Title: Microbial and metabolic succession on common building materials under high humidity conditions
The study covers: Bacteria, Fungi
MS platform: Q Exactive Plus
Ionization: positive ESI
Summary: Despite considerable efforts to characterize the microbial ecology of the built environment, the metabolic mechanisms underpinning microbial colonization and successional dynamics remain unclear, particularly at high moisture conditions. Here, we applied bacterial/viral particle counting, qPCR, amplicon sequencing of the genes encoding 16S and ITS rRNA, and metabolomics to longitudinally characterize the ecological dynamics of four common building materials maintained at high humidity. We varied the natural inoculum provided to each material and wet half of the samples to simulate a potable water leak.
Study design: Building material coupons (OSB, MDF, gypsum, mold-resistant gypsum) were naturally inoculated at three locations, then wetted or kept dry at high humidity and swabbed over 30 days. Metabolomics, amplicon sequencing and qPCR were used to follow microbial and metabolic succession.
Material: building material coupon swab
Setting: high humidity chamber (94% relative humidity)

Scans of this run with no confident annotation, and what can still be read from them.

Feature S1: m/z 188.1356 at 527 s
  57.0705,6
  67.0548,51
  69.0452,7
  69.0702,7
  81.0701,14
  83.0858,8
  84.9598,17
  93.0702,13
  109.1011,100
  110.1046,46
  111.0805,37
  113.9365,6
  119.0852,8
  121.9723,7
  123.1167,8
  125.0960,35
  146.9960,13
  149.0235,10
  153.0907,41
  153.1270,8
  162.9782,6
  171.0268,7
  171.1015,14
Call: Best ion formula, uncertain: C10H19O3+. The selected precursor is its M+1 isotope peak.

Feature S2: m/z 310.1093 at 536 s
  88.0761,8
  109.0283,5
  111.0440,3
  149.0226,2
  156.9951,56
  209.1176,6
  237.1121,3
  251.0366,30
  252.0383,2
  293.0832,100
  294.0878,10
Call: [M+NH4]+ of C15H16O4S; best candidate, uncertain: 4-((4-Isopropoxyphenyl)sulfonyl)phenol, CC(C)Oc1ccc(S(=O)(=O)c2ccc(O)cc2)cc1. Likely class: Benzene and substituted derivatives.
Candidates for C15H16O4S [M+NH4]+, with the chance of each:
  0.60 4-((4-Isopropoxyphenyl)sulfonyl)phenol, CC(C)Oc1ccc(S(=O)(=O)c2ccc(O)cc2)cc1
  0.40 something else
Annotated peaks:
  109.0283 C6H5O2+
  156.9951 C6H5O3S+
  209.1176 C12H17O3+
  251.0366 C12H11O4S+ (C3H9N lost)
  293.0832 C15H17O4S+ (NH3 lost)

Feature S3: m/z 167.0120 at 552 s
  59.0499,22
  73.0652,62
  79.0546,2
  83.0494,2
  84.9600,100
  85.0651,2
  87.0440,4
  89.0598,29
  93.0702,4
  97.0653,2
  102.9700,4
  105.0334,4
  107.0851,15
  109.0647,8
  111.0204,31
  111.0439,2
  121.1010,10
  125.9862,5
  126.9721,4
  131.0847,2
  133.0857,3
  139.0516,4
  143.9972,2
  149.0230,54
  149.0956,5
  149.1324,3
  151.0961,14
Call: Small ions: 59.0499 C3H7O+. No confident formula. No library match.

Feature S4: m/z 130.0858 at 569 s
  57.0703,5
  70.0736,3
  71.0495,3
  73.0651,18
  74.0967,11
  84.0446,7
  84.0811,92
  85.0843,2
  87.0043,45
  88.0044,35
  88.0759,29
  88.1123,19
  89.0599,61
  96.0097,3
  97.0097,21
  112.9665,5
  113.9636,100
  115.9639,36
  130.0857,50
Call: The ion is C6H12NO2+.

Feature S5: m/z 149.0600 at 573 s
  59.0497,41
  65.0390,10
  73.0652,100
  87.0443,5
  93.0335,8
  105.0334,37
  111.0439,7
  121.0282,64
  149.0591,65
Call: C9H9O2+; most likely C9H8O2 as [M+H]+. No structure assigned.

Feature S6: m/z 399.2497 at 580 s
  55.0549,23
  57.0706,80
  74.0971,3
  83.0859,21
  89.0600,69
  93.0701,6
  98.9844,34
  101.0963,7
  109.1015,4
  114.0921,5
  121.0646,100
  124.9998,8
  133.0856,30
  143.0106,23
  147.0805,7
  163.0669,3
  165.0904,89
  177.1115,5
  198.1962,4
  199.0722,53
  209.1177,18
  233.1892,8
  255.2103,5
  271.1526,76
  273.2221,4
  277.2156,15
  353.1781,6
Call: Likely Tri(butoxyethyl)phosphate, CCCCOCCOP(=O)(OCCOCCCC)OCCOCCCC or a close isomer (C18H39O7P, [M+H]+).
Candidates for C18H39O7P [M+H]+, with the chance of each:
  0.50 Tri(butoxyethyl)phosphate, CCCCOCCOP(=O)(OCCOCCCC)OCCOCCCC
  0.03 tris(2-butan-2-yloxyethyl) phosphate, CCC(C)OCCOP(=O)(OCCOC(C)CC)OCCOC(C)CC
  0.47 something else
Annotated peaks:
  55.0549 C4H7+
  57.0706 C4H9+
  83.0859 C6H11+
  89.0600 C4H9O2+
  93.0701 C7H9+
  98.9844 H4O4P+
  101.0963 C6H13O+
  109.1015 C8H13+
  121.0646 C8H9O+
  124.9998 C2H6O4P+
  133.0856 C6H13O3+
  143.0106 C2H8O5P+
  147.0805 C10H11O+
  165.0904 C10H13O2+
  177.1115 C8H17O4+
  199.0722 C6H16O5P+
  209.1177 C12H17O3+
  233.1892 C16H25O+

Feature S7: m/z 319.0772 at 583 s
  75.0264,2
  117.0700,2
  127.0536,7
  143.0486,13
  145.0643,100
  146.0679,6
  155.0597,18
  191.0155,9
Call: Tentatively 2-naphthalen-1-ylsulfonylnaphthalene, O=S(=O)(c1ccc2ccccc2c1)c1cccc2ccccc12 or a related isomer (C20H14O2S, [M+H]+). Likely class: Naphthalenes.
Candidates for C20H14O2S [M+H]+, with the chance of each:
  0.18 2-naphthalen-2-ylsulfonylnaphthalene, O=S(=O)(c1ccc2ccccc2c1)c1ccc2ccccc2c1
  0.15 1-naphthalen-1-ylsulfonylnaphthalene, O=S(=O)(c1cccc2ccccc12)c1cccc2ccccc12
  0.10 2-naphthalen-1-ylsulfonylnaphthalene, O=S(=O)(c1ccc2ccccc2c1)c1cccc2ccccc12
  0.57 something else
Annotated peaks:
  127.0536 C10H7+
  143.0486 C10H7O+
  145.0643 C10H9O+
  191.0155 C10H7O2S+

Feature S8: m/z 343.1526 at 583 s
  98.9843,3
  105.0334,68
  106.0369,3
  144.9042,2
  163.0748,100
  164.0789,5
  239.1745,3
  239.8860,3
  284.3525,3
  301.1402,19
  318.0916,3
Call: Tentatively Di(propylene glycol) dibenzoate, CC(COCC(C)OC(=O)c1ccccc1)OC(=O)c1ccccc1 or a related isomer (C20H22O5, [M+H]+). A better scan would help confirm this.
Candidates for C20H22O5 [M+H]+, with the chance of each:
  0.44 Di(propylene glycol) dibenzoate, CC(COCC(C)OC(=O)c1ccccc1)OC(=O)c1ccccc1
  0.17 2-(2-benzoyloxypropoxy)propyl benzoate, CC(COC(=O)c1ccccc1)OCC(C)OC(=O)c1ccccc1
  0.08 3-(3-benzoyloxypropoxy)propyl benzoate, O=C(OCCCOCCCOC(=O)c1ccccc1)c1ccccc1
  0.05 2-(1-benzoyloxypropan-2-yloxy)propyl benzoate, CC(COC(=O)c1ccccc1)OC(C)COC(=O)c1ccccc1
  0.03 3-(2-benzoyloxypropoxy)propyl benzoate, CC(COCCCOC(=O)c1ccccc1)OC(=O)c1ccccc1
  0.23 something else
Annotated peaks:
  105.0334 C7H5O+
  163.0748 C10H11O2+
